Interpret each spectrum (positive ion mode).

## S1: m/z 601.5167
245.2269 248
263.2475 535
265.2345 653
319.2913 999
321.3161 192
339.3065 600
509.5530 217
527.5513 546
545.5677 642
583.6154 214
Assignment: Ion formula probably C39H69O4+. Much of the strong signal is not assigned to this ion. Retention 70.8 min.

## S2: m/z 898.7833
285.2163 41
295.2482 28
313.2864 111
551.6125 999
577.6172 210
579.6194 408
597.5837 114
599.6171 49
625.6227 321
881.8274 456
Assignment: Ion formula probably C57H104NO6+. This scan alone may not settle the call. Confidence 0.70. Retention 70.8 min.
Peak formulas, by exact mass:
  551.6125 = C38H79O+
  597.5837 = C38H77O4+

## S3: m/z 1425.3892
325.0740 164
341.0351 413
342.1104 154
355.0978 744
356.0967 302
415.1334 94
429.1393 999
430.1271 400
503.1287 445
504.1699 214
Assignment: Likely siloxane background ion. This scan alone may not settle the call. Confidence 0.93. Retention 70.8 min.

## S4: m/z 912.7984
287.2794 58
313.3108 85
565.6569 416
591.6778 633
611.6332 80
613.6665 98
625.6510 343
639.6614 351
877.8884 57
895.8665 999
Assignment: Composition C58H106NO6+; not identified further. Retention 70.8 min.

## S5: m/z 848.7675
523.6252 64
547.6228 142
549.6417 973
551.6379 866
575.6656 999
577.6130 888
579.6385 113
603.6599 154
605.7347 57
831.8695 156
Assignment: Ion formula probably C53H102NO6+. Retention 70.9 min.

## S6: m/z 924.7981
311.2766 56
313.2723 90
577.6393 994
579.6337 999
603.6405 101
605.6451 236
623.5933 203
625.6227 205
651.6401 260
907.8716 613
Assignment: Ion formula probably C59H106NO6+. Retention 70.9 min.

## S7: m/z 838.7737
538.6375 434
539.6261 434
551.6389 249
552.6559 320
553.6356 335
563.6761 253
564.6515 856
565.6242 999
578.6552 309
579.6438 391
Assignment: Ion formula probably C52H102NO6+. The selected precursor is its M+2 isotope peak. Retention 70.9 min.

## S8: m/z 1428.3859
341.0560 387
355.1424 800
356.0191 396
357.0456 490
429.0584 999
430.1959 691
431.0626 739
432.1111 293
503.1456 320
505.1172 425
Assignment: Likely siloxane background ion. This scan alone may not settle the call. Confidence 0.93. Retention 70.9 min.

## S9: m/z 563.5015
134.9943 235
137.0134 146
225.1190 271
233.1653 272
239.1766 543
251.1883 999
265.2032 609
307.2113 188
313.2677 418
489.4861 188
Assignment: Composition C36H67O4+; not identified further. This scan alone may not settle the call. Retention 70.9 min.

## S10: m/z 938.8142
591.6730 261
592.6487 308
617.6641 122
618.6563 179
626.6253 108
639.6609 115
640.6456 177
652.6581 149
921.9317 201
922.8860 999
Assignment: Ion formula probably C60H108NO6+. This scan alone may not settle the call. Retention 70.9 min.

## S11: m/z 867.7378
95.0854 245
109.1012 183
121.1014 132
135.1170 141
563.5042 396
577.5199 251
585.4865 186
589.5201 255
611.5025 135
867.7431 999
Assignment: Ion formula probably C54H100NaO6+. Another ion of the same compound would help confirm this. Confidence 0.68. Retention 71.0 min.
Peak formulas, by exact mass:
  95.0854 = C7H11+
  109.1012 = C8H13+
  121.1014 = C9H13+
  135.1170 = C10H15+
  563.5042 = C36H67O4+
  577.5199 = C37H69O4+
  589.5201 = C38H69O4+
  611.5025 = C38H68NaO4+
  867.7431 = C54H100NaO6+ precursor

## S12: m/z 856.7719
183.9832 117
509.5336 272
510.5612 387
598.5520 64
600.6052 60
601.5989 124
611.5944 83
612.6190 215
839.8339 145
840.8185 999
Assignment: Ion formula probably C55H102NO5+. This scan alone may not settle the call. Retention 71.0 min.

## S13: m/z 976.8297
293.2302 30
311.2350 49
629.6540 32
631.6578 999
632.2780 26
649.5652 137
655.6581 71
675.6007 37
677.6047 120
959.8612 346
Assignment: Composition C63H110NO6+; not identified further. This scan alone may not settle the call. Retention 71.0 min.

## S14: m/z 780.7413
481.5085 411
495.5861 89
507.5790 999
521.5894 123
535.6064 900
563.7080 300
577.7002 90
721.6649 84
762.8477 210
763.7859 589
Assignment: Ion formula probably C49H98NO5+. Retention 71.0 min.

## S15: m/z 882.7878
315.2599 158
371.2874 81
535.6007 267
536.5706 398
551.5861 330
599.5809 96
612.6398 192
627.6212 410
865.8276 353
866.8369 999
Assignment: Ion formula probably C57H104NO5+. This scan alone may not settle the call. Retention 71.1 min.

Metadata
Organism: Homo sapiens
Mass spectrometer: LTQ Orbitrap Velos
Material: Calu-3 2B4 cells
Time: 3 hours
Method: lipidomics, positive mode
Treatment: MERS-CoV expressing RFP infection
Title: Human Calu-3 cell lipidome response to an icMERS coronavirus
